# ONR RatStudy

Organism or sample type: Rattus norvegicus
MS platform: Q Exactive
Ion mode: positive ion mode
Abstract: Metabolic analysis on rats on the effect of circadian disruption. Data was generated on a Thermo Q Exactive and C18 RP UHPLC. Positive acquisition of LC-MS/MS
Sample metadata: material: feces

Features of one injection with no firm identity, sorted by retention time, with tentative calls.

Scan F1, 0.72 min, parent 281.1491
Main peaks	72.0811 [C4H10N+],136.0758 [C8H10NO+ loss of C6H11NO3]
Other peaks	182.0813 [C9H12NO3+ loss of C5H9NO],86.0966 [C5H12N+ loss of C9H9NO4],137.0794,281.1499 [C14H21N2O4+ (precursor)],84.0810 [C5H10N+ loss of C9H11NO4],116.0706 [C5H10NO2+ loss of C9H11NO2],70.0655 [C4H8N+],55.0547 [C4H7+],129.1023 [C6H13N2O+ loss of C8H8O3],165.0548 [C9H9O3+ loss of C5H12N2O],119.0490 [C8H7O+ loss of C6H14N2O3],120.0808 [C8H10N+ loss of C6H11NO4],73.0844,147.1128,161.1076,117.0742,60.0448,84.0445,159.1126,74.0605
Call: [M+H]+ of C14H20N2O4; a weak lead is Val-Tyr, CC(C)C(N)C(=O)NC(Cc1ccc(O)cc1)C(=O)O or something close to it. (p = 0.67).
Structure candidates for C14H20N2O4 [M+H]+, most likely first: Val-Tyr, CC(C)C(N)C(=O)NC(Cc1ccc(O)cc1)C(=O)O 22% | Tyrosyl-Valine, CC(C)C(NC(=O)C(N)Cc1ccc(O)cc1)C(=O)O 5% | something else 73%

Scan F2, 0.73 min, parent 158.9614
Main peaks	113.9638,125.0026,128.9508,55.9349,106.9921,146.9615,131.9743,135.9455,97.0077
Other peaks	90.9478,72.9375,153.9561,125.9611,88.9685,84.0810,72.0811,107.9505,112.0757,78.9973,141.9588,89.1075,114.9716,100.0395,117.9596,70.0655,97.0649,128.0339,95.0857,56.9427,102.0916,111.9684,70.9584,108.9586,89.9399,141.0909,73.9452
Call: Reads as inorganic or metal-containing ion. (p = 0.80)

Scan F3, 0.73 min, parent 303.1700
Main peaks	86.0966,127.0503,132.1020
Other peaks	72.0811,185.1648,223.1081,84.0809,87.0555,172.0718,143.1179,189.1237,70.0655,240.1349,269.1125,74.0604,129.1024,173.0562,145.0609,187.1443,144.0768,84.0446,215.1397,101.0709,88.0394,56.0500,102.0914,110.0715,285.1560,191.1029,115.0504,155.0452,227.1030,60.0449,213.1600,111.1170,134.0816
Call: Tentative formulas, best first: C17H23N2O3+ 0.88. Top candidate: [M+H]+ of C17H22N2O3. Assuming C17H23N2O3+: main product ions: 223.1081 C11H15N2O3+, 215.1397 C10H19N2O3+, 189.1237 C8H17N2O3+, 187.1443 C9H19N2O2+, 155.0452 C6H7N2O3+, 145.0609 C5H9N2O3+, 143.1179 C7H15N2O+, 134.0816 C5H12NO3+, 132.1020 C6H14NO2+, 129.1024 C6H13N2O+, 127.0503 C5H7N2O2+, 115.0504 C4H7N2O2+, 111.1170 C8H15+, 102.0914 C5H12NO+, 101.0709 C4H9N2O+, 88.0394 C3H6NO2+, 87.0555 C3H7N2O+, 86.0966 C5H12N+, 84.0809 C5H10N+, 84.0446 C4H6NO+, 74.0604 C3H8NO+, 72.0811 C4H10N+, 70.0655 C4H8N+, 60.0449 C2H6NO+, 56.0500 C3H6N+.

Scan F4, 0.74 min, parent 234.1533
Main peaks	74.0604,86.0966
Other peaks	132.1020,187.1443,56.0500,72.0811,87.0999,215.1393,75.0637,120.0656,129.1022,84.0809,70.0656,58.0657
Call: [M+H]+ of C10H20N2O4; a weak lead is Ile-Thr, CCC(C)C(N)C(=O)NC(C(=O)O)C(C)O or something close to it. Class: Carboxylic acids and derivatives. The selected precursor is its M+1 isotope peak. (p = 0.50)

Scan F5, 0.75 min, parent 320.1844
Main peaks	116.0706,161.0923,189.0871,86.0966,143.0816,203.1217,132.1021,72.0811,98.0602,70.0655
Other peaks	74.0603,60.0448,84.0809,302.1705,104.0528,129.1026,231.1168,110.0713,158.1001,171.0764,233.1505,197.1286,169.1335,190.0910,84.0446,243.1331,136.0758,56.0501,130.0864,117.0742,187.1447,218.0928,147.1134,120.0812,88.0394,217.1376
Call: Small ions: 143.0816 C6H11N2O2+, 129.1026 C6H13N2O+, 116.0706 C5H10NO2+, 86.0966 C5H12N+, 84.0809 C5H10N+, 84.0446 C4H6NO+, 74.0603 C3H8NO+, 72.0811 C4H10N+, 70.0655 C4H8N+, 60.0448 C2H6NO+. Commonly read as 86.0966 (leucine or isoleucine immonium), 84.0809 (lysine or pipecolate immonium), 70.0655 (proline immonium), though other structures fit.

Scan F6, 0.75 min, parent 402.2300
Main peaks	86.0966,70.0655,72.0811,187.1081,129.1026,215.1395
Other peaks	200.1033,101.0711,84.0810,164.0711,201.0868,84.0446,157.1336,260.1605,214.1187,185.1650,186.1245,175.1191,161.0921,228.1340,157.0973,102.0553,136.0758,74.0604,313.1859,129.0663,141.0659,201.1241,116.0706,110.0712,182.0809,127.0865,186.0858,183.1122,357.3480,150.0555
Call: Small ions: 161.0921 C6H13N2O3+, 141.0659 C6H9N2O2+, 129.1026 C6H13N2O+, 116.0706 C5H10NO2+, 102.0553 C4H8NO2+, 101.0711 C4H9N2O+, 86.0966 C5H12N+, 84.0810 C5H10N+, 84.0446 C4H6NO+, 74.0604 C3H8NO+, 72.0811 C4H10N+, 70.0655 C4H8N+. Commonly read as 86.0966 (leucine or isoleucine immonium), 84.0810 (lysine or pipecolate immonium), 84.0446 (glutamate or glutamine fragment), though other structures fit.

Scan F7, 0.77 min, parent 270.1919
Main peaks	114.1027 [C5H12N3+ loss of C7H12N2O2],270.1925 [C12H24N5O2+ (precursor)],70.0655 [C4H8N+],122.0966 [C8H12N+ loss of C4H12N4O2],120.0809 [C8H10N+ loss of C4H14N4O2],86.0966 [C5H12N+ loss of C7H12N4O2],72.0811 [C4H10N+ loss of C8H14N4O2],84.0809 [C5H10N+ loss of C7H14N4O2]
Other peaks	181.1450 [C9H17N4+ loss of C3H7NO2],229.0819,148.1118 [C10H14N+ loss of C2H10N4O2],164.1186 [C9H14N3+ loss of C3H10N2O2],170.1292 [C8H16N3O+ loss of C4H8N2O],110.0714 [C5H8N3+ loss of C7H16N2O2],56.0500 [C3H6N+],129.1023 [C6H13N2O+ loss of C6H11N3O],74.0604 [C3H8NO+ loss of C9H16N4O],242.1980 [C11H24N5O+ loss of CO],112.0871 [C5H10N3+ loss of C7H14N2O2],147.0918 [C9H11N2+ loss of C3H13N3O2],84.0445 [C4H6NO+ loss of C8H18N4O],252.1827 [C12H22N5O+ loss of H2O],97.0760 [C5H9N2+ loss of C7H15N3O2],225.1351 [C10H17N4O2+ loss of C2H7N],136.0758 [C8H10NO+ loss of C4H14N4O],157.1086 [C6H13N4O+ loss of C6H11NO],69.0702 [C5H9+],179.1297 [C9H15N4+ loss of C3H9NO2],130.0862 [C6H12NO2+ loss of C6H12N4],156.1133 [C7H14N3O+ loss of C5H10N2O],83.0606 [C4H7N2+ loss of C8H17N3O2],152.1182 [C8H14N3+ loss of C4H10N2O2],235.1555 [C12H19N4O+ loss of H2O + NH3],166.0865 [C9H12NO2+ loss of C3H12N4],80.0497 [C5H6N+ loss of C7H18N4O2],128.1069 [C7H14NO+ loss of C5H10N4O]
Call: Ion C12H24N5O2+, likely [M+H]+ of C12H23N5O2; structure open. This scan alone may not settle the call. (p = 0.78).
Structure candidates for C12H23N5O2 [M+H]+, most likely first: cyclo(L-Leu-Arg), CC(C)CC1NC(=O)C(CCCNC(=N)N)NC1=O 14% | CCC(C)C1NC(=O)C(CCCNC(=N)N)NC1=O (in silico) 5% | something else 81%

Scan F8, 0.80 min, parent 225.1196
Main peaks	155.0106,120.0808 [C8H10N+ loss of CH8NNaO3],225.1210 [C9H18N2NaO3+ (precursor)],86.0966 [C5H12N+ loss of C4H6NNaO3],84.0811 [C5H10N+ loss of C4H8NNaO3],126.0551 [C6H8NO2+ loss of C3H10NNaO],155.9751,129.1023 [C6H13N2O+ loss of C3H5NaO2],184.9695,200.9723,101.0598 [C5H9O2+ loss of C4H9N2NaO],70.0656 [C4H8N+ loss of C5H10NNaO3],72.0811 [C4H10N+ loss of C5H8NNaO3],147.1126 [C6H15N2O2+ loss of C3H3NaO],71.0494 [C4H7O+ loss of C5H11N2NaO2],130.0863 [C6H12NO2+ loss of C3H6NNaO],177.9564
Other peaks	55.0548 [C4H7+ loss of C5H11N2NaO3],69.0703 [C5H9+ loss of C4H9N2NaO3],105.0336 [C7H5O+ loss of C2H13N2NaO2],93.0701 [C7H9+ loss of C2H9N2NaO3],156.9833,165.1024 [C9H13N2O+ loss of H5NaO2],138.0553 [C7H8NO2+ loss of C2H10NNaO],180.0657,98.9842,56.0500 [C3H6N+ loss of C6H12NNaO3],207.1143,152.0708 [C8H10NO2+ loss of CH8NNaO],203.0223,112.0871,84.0444 [C4H6NO+ loss of C5H12NNaO2],137.9641,122.0966 [C8H12N+ loss of CH6NNaO3],165.0546,208.1092
Call: Ion C9H18N2NaO3+, likely [M+Na]+ of C9H18N2O3; structure open. This ion alone may not settle the call. (p = 0.70)
